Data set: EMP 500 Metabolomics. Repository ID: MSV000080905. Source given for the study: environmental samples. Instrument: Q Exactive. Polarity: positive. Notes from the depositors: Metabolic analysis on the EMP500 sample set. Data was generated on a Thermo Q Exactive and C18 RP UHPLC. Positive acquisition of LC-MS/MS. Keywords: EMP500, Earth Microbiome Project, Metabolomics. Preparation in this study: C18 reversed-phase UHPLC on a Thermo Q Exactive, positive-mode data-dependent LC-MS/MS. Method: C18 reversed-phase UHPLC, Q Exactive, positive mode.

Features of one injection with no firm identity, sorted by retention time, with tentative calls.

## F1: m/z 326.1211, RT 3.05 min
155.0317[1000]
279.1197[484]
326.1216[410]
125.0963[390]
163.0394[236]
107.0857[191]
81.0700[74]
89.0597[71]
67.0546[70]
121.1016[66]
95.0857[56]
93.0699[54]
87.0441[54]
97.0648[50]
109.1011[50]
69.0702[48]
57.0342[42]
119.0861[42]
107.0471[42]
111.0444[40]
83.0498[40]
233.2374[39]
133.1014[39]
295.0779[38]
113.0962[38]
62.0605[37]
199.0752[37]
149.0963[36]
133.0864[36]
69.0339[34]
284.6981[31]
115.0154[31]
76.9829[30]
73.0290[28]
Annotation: C13H21NNaO7+; most likely C13H21NO7 as [M+Na]+. No structure assigned.
Peak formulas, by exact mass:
  m/z 57.0342 C3H5O+
  m/z 67.0546 C5H7+
  m/z 69.0702 C5H9+
  m/z 81.0700 C6H9+
  m/z 87.0441 C4H7O2+
  m/z 89.0597 C4H9O2+
  m/z 93.0699 C7H9+
  m/z 95.0857 C7H11+
  m/z 97.0648 C6H9O+
  m/z 107.0471 C5H8NaO+
  m/z 107.0857 C8H11+
  m/z 109.1011 C8H13+
  m/z 111.0444 C6H7O2+
  m/z 119.0861 C9H11+
  m/z 121.1016 C9H13+
  m/z 125.0963 C8H13O+
  m/z 155.0317 C5H8NaO4+
  m/z 163.0394 C9H7O3+
  m/z 326.1216 precursor

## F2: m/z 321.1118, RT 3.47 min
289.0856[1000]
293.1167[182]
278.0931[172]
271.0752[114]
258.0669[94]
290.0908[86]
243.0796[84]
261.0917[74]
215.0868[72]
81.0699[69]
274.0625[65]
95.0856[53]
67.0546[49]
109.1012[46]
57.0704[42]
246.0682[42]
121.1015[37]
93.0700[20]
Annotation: C20H17O4+; most likely C20H16O4 as [M+H]+. No structure assigned.
Peak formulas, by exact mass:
  m/z 57.0704 C4H9+
  m/z 67.0546 C5H7+
  m/z 81.0699 C6H9+
  m/z 215.0868 C17H11+
  m/z 243.0796 C18H11O+ (loss of C2H6O3)
  m/z 261.0917 C18H13O2+ (loss of C2H4O2)
  m/z 271.0752 C19H11O2+ (loss of CH6O2)
  m/z 278.0931 C18H14O3+•
  m/z 289.0856 C19H13O3+ (loss of CH4O)
  m/z 293.1167 C19H17O3+ (loss of CO)

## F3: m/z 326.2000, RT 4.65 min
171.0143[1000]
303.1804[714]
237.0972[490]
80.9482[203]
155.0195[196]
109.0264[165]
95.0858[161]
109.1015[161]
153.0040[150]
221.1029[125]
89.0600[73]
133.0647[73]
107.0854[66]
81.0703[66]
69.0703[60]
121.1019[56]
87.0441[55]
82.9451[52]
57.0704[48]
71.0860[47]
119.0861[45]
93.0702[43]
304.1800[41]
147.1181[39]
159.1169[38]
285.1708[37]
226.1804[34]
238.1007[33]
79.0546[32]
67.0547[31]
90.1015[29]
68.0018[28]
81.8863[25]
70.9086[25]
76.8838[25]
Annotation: Small ions: 121.1019 C9H13+, 109.1015 C8H13+, 107.0854 C8H11+, 95.0858 C7H11+, 89.0600 C4H9O2+, 87.0441 C4H7O2+, 81.0703 C6H9+, 69.0703 C5H9+.

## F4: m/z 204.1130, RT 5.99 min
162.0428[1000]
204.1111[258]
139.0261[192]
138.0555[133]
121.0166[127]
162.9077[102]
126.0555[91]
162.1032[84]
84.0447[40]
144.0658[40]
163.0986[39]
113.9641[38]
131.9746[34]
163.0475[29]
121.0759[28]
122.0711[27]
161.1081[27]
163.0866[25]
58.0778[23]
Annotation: Ion formula probably C11H14N3O+. The call may need more than this one scan. Much of the strong signal is not assigned to this ion.

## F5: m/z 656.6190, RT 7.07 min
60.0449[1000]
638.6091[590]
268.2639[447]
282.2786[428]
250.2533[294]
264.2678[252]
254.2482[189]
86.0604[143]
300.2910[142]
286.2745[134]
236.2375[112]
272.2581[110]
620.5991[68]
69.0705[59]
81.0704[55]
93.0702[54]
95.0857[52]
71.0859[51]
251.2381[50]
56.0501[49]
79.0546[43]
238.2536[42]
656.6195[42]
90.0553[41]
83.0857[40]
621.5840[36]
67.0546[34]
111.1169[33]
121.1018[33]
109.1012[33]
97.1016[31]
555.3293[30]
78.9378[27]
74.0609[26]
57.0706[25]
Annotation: A weak lead: Cer 40:0;O4, C40H81NO5, [M+H]+.
Peak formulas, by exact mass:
  m/z 56.0501 C3H6N+
  m/z 60.0449 C2H6NO+
  m/z 69.0705 C5H9+
  m/z 71.0859 C5H11+
  m/z 79.0546 C6H7+
  m/z 81.0704 C6H9+
  m/z 86.0604 C4H8NO+
  m/z 90.0553 C3H8NO2+
  m/z 93.0702 C7H9+
  m/z 95.0857 C7H11+
  m/z 236.2375 C16H30N+
  m/z 238.2536 C16H32N+
  m/z 250.2533 C17H32N+
  m/z 251.2381 C17H31O+
  m/z 254.2482 C16H32NO+
  m/z 264.2678 C18H34N+
  m/z 268.2639 C17H34NO+
  m/z 272.2581 C16H34NO2+
  m/z 282.2786 C18H36NO+
  m/z 286.2745 C17H36NO2+
  m/z 300.2910 C18H38NO2+
  m/z 620.5991 C40H78NO3+ (loss of 2 H2O)
  m/z 638.6091 C40H80NO4+ (loss of H2O)
  m/z 656.6195 precursor
